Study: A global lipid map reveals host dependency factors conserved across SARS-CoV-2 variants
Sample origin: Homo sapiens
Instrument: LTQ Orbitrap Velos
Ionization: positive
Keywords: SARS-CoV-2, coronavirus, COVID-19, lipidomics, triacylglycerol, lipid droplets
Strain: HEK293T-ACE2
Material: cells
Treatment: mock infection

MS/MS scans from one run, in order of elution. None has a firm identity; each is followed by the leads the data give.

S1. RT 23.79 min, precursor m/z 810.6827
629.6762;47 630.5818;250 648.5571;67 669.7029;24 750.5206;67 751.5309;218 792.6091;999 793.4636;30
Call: Tentative composition C48H92NO8+. A better scan would help confirm this. Some main peaks are unassigned, so the spectrum may be mixed.

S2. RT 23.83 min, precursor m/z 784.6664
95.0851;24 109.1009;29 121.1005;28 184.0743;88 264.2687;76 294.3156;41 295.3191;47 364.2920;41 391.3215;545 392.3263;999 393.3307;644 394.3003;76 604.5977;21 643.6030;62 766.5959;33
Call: Ion formula C46H90NO8+; adduct and structure open.

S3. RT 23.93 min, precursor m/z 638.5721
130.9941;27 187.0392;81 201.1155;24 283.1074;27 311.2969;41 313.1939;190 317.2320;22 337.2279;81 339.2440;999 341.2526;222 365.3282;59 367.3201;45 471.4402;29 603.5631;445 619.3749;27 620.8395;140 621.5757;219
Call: Tentative composition C39H76NO5+. Some main peaks are unassigned, so the spectrum may be mixed.

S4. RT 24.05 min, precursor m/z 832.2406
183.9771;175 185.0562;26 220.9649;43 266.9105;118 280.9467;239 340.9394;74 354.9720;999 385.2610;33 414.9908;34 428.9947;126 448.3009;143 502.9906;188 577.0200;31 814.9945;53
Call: Likely siloxane background ion. A better scan would help confirm this.

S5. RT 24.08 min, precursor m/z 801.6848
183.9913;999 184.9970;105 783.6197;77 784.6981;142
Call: Tentative composition C46H94N2O6P+. A better scan would help confirm this.

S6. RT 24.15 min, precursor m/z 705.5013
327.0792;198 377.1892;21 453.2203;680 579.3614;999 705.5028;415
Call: Tentative composition C45H70O4P+. A better scan would help confirm this.
Candidates for C45H69O4P [M+H]+, with the chance of each: 5% tris(4-nonylphenyl) phosphate, CCCCCCCCCc1ccc(OP(=O)(Oc2ccc(CCCCCCCCC)cc2)Oc2ccc(CCCCCCCCC)cc2)cc1; 5% tris(2-nonylphenyl) phosphate, CCCCCCCCCc1ccccc1OP(=O)(Oc1ccccc1CCCCCCCCC)Oc1ccccc1CCCCCCCCC; 90% other
Assigned peaks: 327.0792 C18H16O4P+; 453.2203 C27H34O4P+; 579.3614 C36H52O4P+; 705.5028 C45H70O4P+ precursor

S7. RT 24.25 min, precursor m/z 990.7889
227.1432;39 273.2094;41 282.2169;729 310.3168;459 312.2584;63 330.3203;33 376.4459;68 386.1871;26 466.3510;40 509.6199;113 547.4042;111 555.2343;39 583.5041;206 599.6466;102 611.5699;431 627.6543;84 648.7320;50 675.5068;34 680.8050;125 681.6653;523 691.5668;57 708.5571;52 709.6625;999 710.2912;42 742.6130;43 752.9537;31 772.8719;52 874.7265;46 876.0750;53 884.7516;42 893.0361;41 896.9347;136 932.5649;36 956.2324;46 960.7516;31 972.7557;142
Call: Tentative composition C59H109NO8P+.
Candidates for C59H108NO8P [M+H]+, with the chance of each: 5% CCC=CCC=CCC=CCC=CCC=CCCCCCCCCCCCCCCCCCCCC(=O)OCC(O)COP(=O)(O)OCCNC(=O)CCCCCCCCCCCCCCCCC; 4% CCCCCC=CCC=CCC=CCC=CCC=CCCCCCCCCCCCCCCCCC(=O)OCC(O)COP(=O)(O)OCCNC(=O)CCCCCCCCCCCCCCCCC; 4% CCC=CCC=CCC=CCCCCCCCC(=O)OC(COC=CCCCCCCCCCCC=CCCCC)COP(=O)(O)OCCNC(=O)CCCCCCCCCCCCCCCCC; 87% other
Assigned peaks: 691.5668 C39H80O7P+; 708.5571 C38H79NO8P+; 709.6625 C45H90O3P+; 742.6130 C43H85NO6P+; 874.7265 C50H101NO8P+; 972.7557 C59H105O8P+•

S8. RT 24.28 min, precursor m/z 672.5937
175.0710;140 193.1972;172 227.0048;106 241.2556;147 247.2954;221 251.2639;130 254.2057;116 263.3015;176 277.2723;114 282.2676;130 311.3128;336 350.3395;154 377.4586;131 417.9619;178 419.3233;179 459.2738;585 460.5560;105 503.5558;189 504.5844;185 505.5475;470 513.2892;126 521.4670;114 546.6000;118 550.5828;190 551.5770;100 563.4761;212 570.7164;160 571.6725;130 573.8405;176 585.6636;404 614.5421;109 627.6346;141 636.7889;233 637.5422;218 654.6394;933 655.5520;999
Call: Tentative composition C43H78NO4+. A better scan would help confirm this. Some main peaks are unassigned, so the spectrum may be mixed.

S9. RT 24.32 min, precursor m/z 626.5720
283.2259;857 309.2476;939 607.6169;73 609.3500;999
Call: Tentative composition C38H76NO5+. A better scan would help confirm this.

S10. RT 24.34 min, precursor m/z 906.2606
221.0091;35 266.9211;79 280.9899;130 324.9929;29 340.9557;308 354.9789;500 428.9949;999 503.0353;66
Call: Likely siloxane background ion. A better scan would help confirm this.

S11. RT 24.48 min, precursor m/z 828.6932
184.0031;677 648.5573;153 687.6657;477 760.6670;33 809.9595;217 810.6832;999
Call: Tentative composition C48H94NO9+.
Assigned peaks: 687.6657 C46H87O3+; 810.6832 C48H92NO8+

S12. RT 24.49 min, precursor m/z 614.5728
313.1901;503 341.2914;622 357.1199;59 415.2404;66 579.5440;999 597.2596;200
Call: Tentative composition C37H76NO5+.

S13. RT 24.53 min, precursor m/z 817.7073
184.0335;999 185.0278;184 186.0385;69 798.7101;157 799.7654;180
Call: Tentative composition C47H96N2O6P+. What was isolated is the M+2 isotope of that ion.

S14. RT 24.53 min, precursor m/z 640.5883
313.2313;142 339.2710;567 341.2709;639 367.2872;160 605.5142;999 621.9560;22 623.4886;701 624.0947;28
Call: Tentative composition C39H78NO5+. Some main peaks are unassigned, so the spectrum may be mixed.

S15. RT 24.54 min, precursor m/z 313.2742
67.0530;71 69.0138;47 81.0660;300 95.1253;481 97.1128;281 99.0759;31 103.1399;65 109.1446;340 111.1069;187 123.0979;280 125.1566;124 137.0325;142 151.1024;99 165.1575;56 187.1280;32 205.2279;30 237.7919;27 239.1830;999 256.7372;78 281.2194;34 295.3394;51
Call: Ion formula C19H37O3+; adduct and structure open. A better scan would help confirm this. Some main peaks are unassigned, so the spectrum may be mixed.

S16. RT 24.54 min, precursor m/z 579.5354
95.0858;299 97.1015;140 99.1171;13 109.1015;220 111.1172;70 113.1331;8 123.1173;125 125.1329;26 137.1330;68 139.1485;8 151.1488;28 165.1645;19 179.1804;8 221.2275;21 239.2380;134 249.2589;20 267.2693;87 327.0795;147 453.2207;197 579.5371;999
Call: Tentative composition C37H71O4+.
Assigned peaks: 95.0858 C7H11+; 97.1015 C7H13+; 99.1171 C7H15+; 109.1015 C8H13+; 111.1172 C8H15+; 123.1173 C9H15+; 125.1329 C9H17+; 137.1330 C10H17+; 151.1488 C11H19+; 165.1645 C12H21+; 221.2275 C16H29+; 239.2380 C16H31O+; 249.2589 C18H33+; 267.2693 C18H35O+; 579.5371 C37H71O4+ precursor
